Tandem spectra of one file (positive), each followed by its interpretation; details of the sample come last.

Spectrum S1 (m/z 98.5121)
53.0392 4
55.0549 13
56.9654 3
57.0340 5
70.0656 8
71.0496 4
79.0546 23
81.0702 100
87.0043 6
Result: No annotation. The spectrum may be mixed. It comes off at 9.7 min. Energy setting: 30.

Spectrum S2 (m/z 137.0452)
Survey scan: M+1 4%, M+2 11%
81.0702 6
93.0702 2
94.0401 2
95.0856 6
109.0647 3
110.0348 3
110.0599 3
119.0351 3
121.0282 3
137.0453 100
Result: Composition C5H5N4O+; not identified further. It comes off at 9.3 min. Energy setting: 30.

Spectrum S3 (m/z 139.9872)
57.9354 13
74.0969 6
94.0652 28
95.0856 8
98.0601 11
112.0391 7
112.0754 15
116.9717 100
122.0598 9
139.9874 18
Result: No annotation. It comes off at 9.3 min. Energy setting: 30.

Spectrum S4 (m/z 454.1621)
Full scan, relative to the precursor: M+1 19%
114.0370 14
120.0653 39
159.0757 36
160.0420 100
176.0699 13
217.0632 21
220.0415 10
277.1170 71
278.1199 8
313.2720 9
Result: Tentative composition C20H28N3O7S+. This ion alone may not settle the call. It comes off at 9.2 min. Energy setting: 30.

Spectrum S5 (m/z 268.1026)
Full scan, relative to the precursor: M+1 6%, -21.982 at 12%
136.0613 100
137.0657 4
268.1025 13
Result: Likely Adenosine, Nc1ncnc2c1ncn2C1OC(CO)C(O)C1O (C10H13N5O4, [M+H]+). Class: Purine nucleosides. It comes off at 9.7 min. Energy setting: 30.
Possible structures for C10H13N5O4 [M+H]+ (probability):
Adenosine, Nc1ncnc2c1ncn2C1OC(CO)C(O)C1O: 0.75
not listed: 0.25

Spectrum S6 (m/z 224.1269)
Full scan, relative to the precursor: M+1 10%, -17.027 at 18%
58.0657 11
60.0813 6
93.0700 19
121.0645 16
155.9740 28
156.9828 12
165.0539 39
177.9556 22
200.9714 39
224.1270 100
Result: Tentative composition C12H18NO3+. It comes off at 9.9 min. Energy setting: 30.

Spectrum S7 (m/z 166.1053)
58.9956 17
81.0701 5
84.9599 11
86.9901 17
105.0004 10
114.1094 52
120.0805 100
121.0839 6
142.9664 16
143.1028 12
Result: No annotation. The spectrum may be mixed. It comes off at 9.4 min. Energy setting: 30.

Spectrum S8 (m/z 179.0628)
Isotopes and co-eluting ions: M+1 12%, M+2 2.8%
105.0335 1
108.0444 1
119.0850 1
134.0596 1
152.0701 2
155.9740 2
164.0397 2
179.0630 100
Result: Small ions: 119.0850 C9H11+. It comes off at 9.4 min. Energy setting: 30.

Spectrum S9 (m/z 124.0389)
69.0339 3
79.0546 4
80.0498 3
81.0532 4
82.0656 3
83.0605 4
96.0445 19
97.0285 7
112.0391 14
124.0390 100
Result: Tentative composition C6H6NO2+. The spectrum may be mixed. It comes off at 9.6 min. Energy setting: 30.

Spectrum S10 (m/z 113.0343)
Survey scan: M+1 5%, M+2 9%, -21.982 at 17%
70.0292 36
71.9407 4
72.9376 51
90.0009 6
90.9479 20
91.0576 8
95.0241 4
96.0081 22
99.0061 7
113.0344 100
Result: [M+H]+ of C4H4N2O2; best candidate, uncertain: Uracil, O=c1cc[nH]c(=O)[nH]1. It comes off at 9.9 min. Energy setting: 30.

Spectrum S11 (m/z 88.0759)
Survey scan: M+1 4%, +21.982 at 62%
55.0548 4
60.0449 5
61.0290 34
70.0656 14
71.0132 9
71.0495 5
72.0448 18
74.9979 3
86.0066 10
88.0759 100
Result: Likely formula C4H9NO ([M+H]+, ion C4H10NO+). It comes off at 9.9 min. Energy setting: 30.

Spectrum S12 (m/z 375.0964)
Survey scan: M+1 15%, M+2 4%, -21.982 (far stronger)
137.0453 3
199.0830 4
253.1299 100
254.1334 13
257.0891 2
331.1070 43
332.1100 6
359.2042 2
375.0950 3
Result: [M+Na]+ of C16H20N2O5S; best candidate, uncertain: Benzylpenicilloic acid, CC1(C)SC(C(NC(=O)Cc2ccccc2)C(=O)O)NC1C(=O)O. It comes off at 9.4 min. Energy setting: 30.
Possible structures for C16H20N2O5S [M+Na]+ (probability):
Benzylpenicilloic acid, CC1(C)SC(C(NC(=O)Cc2ccccc2)C(=O)O)NC1C(=O)O: 0.54
CC(C)(S)C(NC=C(NC(=O)Cc1ccccc1)C(=O)O)C(=O)O: 0.10
CC1(C)C(C(=O)O)N2C(=O)C(NC(=O)Cc3ccccc3)C2[SH]1O: 0.05
not listed: 0.31

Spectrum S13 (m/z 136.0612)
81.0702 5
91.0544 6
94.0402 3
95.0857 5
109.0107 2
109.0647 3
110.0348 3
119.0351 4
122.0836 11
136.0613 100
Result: Composition C5H6N5+; not identified further. The spectrum may be mixed. It comes off at 9.7 min. Energy setting: 30.

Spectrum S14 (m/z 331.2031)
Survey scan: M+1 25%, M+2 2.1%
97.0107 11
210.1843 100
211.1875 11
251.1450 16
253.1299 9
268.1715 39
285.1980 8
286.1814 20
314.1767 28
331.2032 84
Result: Composition C16H31N2O3S+; not identified further. It comes off at 9.3 min. Energy setting: 30.

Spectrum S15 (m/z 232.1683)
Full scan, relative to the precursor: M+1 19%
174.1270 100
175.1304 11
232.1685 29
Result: Likely formula C15H21NO ([M+H]+, ion C15H22NO+). It comes off at 9.6 min. Energy setting: 30.

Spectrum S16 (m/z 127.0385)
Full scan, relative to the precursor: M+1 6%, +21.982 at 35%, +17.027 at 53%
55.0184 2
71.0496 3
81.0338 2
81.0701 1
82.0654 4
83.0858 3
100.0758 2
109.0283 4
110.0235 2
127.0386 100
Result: Precursor loses H2O to 109.0283, CH2O2 to 81.0338. Small ions: 109.0283 C6H5O2+, 81.0338 C5H5O+, 71.0496 C4H7O+. It comes off at 9.5 min. Energy setting: 30.

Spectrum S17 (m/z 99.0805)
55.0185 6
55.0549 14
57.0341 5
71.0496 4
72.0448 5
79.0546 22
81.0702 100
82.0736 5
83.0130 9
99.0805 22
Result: Likely formula C6H10O ([M+H]+, ion C6H11O+). The spectrum may be mixed. It comes off at 9.9 min. Energy setting: 30.
Possible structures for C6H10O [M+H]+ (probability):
Cyclohexanone, O=C1CCCCC1: 0.25
3-methylcyclopentanone, CC1CCC(=O)C1: 0.08
4-hexen-3-one, CC=CC(=O)CC: 0.07
not listed: 0.60

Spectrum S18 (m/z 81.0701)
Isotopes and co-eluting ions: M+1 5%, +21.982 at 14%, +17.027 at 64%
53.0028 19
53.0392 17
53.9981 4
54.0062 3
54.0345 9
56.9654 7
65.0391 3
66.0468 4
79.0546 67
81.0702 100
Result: Precursor loses C2H4 to 53.0392. Small ions: 79.0546 C6H7+. It comes off at 9.9 min. Energy setting: 30.

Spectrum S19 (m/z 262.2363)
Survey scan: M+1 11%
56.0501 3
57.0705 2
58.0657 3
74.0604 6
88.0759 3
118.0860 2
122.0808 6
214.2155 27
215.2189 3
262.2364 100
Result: [M+H]+ of C14H31NO3; a weak lead is N,N-bis(2-hydroxyethyl)decan-1-amine oxide, CCCCCCCCCC[N+]([O-])(CCO)CCO or something close to it. It comes off at 9.7 min. Energy setting: 30.
Possible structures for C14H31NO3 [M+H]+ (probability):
N,N-bis(2-hydroxyethyl)decan-1-amine oxide, CCCCCCCCCC[N+]([O-])(CCO)CCO: 0.64
not listed: 0.36

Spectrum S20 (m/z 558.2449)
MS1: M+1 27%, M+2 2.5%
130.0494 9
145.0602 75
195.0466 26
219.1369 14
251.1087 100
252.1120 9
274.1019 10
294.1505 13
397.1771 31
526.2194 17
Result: Ranked ion formulas (unconfirmed): C26H33FN7O6+ (94% of fragment height). Top candidate: [M+H]+ of C26H32FN7O6. Small ions: 145.0602 C5H9N2O3+, 130.0494 C5H8NO3+. It comes off at 9.9 min. Energy setting: 30.

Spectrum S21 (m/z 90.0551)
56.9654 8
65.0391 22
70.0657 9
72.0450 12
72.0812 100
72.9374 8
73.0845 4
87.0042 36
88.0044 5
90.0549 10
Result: Not annotated. The spectrum may be mixed. It comes off at 9.5 min. Energy setting: 30.

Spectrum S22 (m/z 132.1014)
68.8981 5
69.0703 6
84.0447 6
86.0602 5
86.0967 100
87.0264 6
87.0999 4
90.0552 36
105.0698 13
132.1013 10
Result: [M+H]+ of C6H13NO2; a weak lead is Leucine, CC(C)CC(N)C(=O)O or something close to it. Class: Carboxylic acids and derivatives. The spectrum may be mixed. It comes off at 9.8 min. Energy setting: 30.
Possible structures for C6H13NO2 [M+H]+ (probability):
Leucine, CC(C)CC(N)C(=O)O: 0.64
Isoleucine, CCC(C)C(N)C(=O)O: 0.05
not listed: 0.31

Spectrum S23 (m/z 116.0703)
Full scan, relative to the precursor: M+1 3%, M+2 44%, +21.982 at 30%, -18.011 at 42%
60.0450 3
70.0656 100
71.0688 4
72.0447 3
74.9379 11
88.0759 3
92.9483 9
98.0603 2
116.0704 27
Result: [M+H]+ of C5H9NO2; best candidate, uncertain: Proline, O=C(O)C1CCCN1. Class: Carboxylic acids and derivatives. It comes off at 9.9 min. Energy setting: 30.
Possible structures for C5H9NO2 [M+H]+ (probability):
Proline, O=C(O)C1CCCN1: 0.61
2-(prop-1-enylamino)acetic acid, CC=CNCC(=O)O: 0.03
not listed: 0.36

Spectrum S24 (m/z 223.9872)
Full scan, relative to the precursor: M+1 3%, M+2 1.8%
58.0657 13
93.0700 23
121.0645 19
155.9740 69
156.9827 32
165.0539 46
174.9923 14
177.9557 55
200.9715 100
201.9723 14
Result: Not annotated. It comes off at 9.9 min. Energy setting: 30.

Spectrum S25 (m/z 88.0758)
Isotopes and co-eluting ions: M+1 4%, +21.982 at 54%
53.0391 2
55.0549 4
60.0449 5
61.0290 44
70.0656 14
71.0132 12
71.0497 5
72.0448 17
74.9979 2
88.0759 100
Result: Likely formula C4H9NO ([M+H]+, ion C4H10NO+). It comes off at 9.5 min. Energy setting: 30.

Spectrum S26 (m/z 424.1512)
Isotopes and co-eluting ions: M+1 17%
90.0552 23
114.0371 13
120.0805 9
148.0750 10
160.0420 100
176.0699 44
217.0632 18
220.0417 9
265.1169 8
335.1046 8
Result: Tentative composition C19H26N3O6S+. It comes off at 9.4 min. Energy setting: 30.

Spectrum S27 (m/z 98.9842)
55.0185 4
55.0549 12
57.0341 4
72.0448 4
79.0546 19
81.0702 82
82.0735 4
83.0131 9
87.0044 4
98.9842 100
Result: No annotation. The spectrum may be mixed. It comes off at 9.9 min. Energy setting: 30.

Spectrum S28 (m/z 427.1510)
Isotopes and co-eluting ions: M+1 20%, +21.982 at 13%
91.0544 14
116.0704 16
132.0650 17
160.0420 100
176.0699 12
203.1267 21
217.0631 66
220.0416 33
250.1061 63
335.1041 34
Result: Small ions: 132.0650 C5H10NO3+, 116.0704 C5H10NO2+, 91.0544 C7H7+. It comes off at 9.3 min. Energy setting: 30.

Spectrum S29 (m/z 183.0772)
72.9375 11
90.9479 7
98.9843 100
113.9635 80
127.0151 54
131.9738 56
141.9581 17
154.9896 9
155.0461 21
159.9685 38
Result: Tentative composition C6H16O4P+. The call may need more than this one scan. Some main peaks are unassigned, so the spectrum may be mixed. The spectrum may be mixed. It comes off at 9.9 min. Energy setting: 30.

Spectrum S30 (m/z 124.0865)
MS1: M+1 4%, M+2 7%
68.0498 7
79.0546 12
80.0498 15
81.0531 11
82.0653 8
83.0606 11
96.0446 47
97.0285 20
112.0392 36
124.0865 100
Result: Tentative composition C6H10N3+. It comes off at 9.5 min. Energy setting: 30.

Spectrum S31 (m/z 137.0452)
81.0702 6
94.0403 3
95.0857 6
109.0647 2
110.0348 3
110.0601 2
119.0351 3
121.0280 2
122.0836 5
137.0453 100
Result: Composition C5H5N4O+; not identified further. The spectrum may be mixed. It comes off at 9.8 min. Energy setting: 30.

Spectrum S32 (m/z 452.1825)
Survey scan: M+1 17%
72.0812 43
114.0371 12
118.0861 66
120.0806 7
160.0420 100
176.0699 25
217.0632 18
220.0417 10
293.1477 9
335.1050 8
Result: Ranked ion formulas (unconfirmed): C21H30N3O6S+ (84% of fragment height). Small ions: 120.0806 C8H10N+, 118.0861 C5H12NO2+, 72.0812 C4H10N+. It comes off at 9.9 min. Energy setting: 30.

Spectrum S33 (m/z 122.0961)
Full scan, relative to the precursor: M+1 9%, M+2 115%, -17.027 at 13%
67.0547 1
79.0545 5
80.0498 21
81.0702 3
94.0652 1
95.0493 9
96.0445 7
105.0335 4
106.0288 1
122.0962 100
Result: Likely formula C8H11N ([M+H]+, ion C8H12N+). It comes off at 9.8 min. Energy setting: 30.

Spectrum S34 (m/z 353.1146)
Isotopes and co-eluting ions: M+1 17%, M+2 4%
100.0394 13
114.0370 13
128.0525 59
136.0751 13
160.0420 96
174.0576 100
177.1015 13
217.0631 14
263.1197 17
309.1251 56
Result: [M+H]+ of C16H20N2O5S; best candidate, uncertain: Benzylpenicilloic acid, CC1(C)SC(C(NC(=O)Cc2ccccc2)C(=O)O)NC1C(=O)O. Class: Carboxylic acids and derivatives. It comes off at 9.4 min. Energy setting: 30.
Possible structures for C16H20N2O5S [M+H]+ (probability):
Benzylpenicilloic acid, CC1(C)SC(C(NC(=O)Cc2ccccc2)C(=O)O)NC1C(=O)O: 0.70
CC1(C)C(C(=O)O)N2C(=O)C(NC(=O)Cc3ccccc3)C2[SH]1O: 0.07
not listed: 0.23

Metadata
Organism: Homo sapiens
Sample metadata: material: colorectal cancer cells; treatment: nicotinamide 10 mM for 6 h, then pyruvate deprivation; strain: RKO; time: 72 h pyruvate deprivation; method: positive mode, HSS T3 reversed phase; genotype: wild-type
Data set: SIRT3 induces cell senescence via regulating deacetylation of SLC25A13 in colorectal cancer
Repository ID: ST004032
